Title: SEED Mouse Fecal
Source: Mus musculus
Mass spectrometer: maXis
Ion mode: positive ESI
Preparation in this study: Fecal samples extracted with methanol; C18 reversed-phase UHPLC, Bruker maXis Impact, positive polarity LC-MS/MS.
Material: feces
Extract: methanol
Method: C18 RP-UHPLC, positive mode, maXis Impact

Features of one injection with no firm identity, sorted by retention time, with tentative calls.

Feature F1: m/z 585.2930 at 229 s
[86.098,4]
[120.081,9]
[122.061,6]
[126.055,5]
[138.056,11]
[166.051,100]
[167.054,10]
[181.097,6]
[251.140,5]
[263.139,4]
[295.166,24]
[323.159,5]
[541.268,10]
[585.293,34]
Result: Low-mass fragments fit 138.056 C7H8NO2+, 122.061 C7H8NO+, 120.081 C8H10N+.

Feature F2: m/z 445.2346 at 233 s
[72.082,7] "C4H10N+"
[114.092,1]
[137.060,75] "C8H9O2+"
[138.064,6]
[179.071,18] "C10H11O3+"
[180.074,2]
[233.079,2]
[249.160,2]
[250.144,100] "C14H20NO3+ (C10H13NO3 lost)"
[251.148,17]
[252.149,2]
[267.171,58] "C14H23N2O3+ (C10H10O3 lost)"
[268.174,9]
[445.235,5] "C24H33N2O6+ precursor"
Result: Tentatively JBIR-94, COc1cc(CCC(=O)NCCCCNC(=O)CCc2ccc(O)c(OC)c2)ccc1O (C24H32N2O6, [M+H]+). Likely class: Phenols. Estimated probability 0.69.
Structure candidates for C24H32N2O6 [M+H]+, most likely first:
JBIR-94, COc1cc(CCC(=O)NCCCCNC(=O)CCc2ccc(O)c(OC)c2)ccc1O (0.69)
something else (0.31)

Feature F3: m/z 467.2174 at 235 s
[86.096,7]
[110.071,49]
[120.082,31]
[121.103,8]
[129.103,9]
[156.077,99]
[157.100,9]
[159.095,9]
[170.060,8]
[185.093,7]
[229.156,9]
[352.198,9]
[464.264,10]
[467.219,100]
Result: Ion formula probably C24H32N2NaO6+. This ion alone may not settle the call.

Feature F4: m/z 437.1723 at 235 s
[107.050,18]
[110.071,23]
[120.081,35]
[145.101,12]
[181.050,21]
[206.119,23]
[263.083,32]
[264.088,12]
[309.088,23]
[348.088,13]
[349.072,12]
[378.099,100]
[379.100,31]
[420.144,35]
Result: Losses from the precursor: C3H9N to 378.099. Low-mass fragments fit 145.101 C11H13+, 120.081 C8H10N+, 110.071 C5H8N3+, 107.050 C7H7O+. Possible markers: 120.081 (phenylalanine immonium), 110.071 (histidine immonium). Formula candidates: C24H25N2O6+ (score 0.48, explains 85%).

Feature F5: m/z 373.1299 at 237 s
[111.082,8]
[120.081,9]
[137.060,100] "C8H9O2+"
[191.070,17]
[203.070,11] "C12H11O3+ (C8H10O4 lost)"
[208.134,54]
[219.066,32] "C12H11O4+ (C8H10O3 lost)"
[253.091,15]
[285.113,18] "C17H17O4+ (C3H4O3 lost)"
[295.098,12] "C18H15O4+ (C2H6O3 lost)"
[327.123,40] "C19H19O5+ (CH2O2 lost)"
[330.243,21]
[337.106,13] "C20H17O5+ (2 H2O lost)"
[371.241,26]
Result: C20H21O7+; most likely C20H20O7 as [M+H]+. No structure assigned. This scan alone may not settle the call. Estimated probability 0.85.

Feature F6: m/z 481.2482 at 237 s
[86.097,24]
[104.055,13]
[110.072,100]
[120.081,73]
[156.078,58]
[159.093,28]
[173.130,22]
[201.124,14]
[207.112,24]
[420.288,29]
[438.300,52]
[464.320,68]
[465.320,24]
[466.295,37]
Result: Low-mass fragments fit 120.081 C8H10N+, 86.097 C5H12N+. Possible markers: 120.081 (phenylalanine immonium), 86.097 (leucine or isoleucine immonium).

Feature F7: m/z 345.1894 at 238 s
[93.071,4]
[95.085,4]
[107.084,5]
[119.086,4]
[120.082,5]
[121.102,4] "C9H13+"
[135.115,4]
[138.128,3]
[204.174,7]
[222.189,4]
[267.208,11]
[273.168,100] "C12H26NaO5+ (C3H4O2 lost)"
[274.173,15]
[345.189,82] "C15H30NaO7+ precursor"
Result: C15H30NaO7+; most likely C15H30O7 as [M+Na]+. No structure assigned. This scan alone may not settle the call. Estimated probability 0.87.
Structure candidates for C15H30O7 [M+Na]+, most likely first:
CCCCOCCOCCOCCOCCOCCC(=O)O (0.33)
something else (0.67)

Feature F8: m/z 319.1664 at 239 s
[106.065,9] "C7H8N+"
[123.082,7] "C8H11O+ (C9H12N2O3 lost)"
[133.101,8] "C10H13+ (C7H10N2O4 lost)"
[134.062,17]
[135.070,7]
[148.075,100] "C9H10NO+ (C8H13NO3 lost)"
[149.082,17]
[159.118,6] "C12H15+ (C5H8N2O4 lost)"
[166.088,90] "C9H12NO2+ (C8H11NO2 lost)"
[167.088,9]
[176.071,23] "C10H10NO2+ (C7H13NO2 lost)"
[194.082,68] "C10H12NO3+ (C7H11NO lost)"
[195.089,8]
[259.146,7] "C15H19N2O2+ (C2H4O2 lost)"
Result: C17H23N2O4+; most likely C17H22N2O4 as [M+H]+. No structure assigned. Estimated probability 0.85.
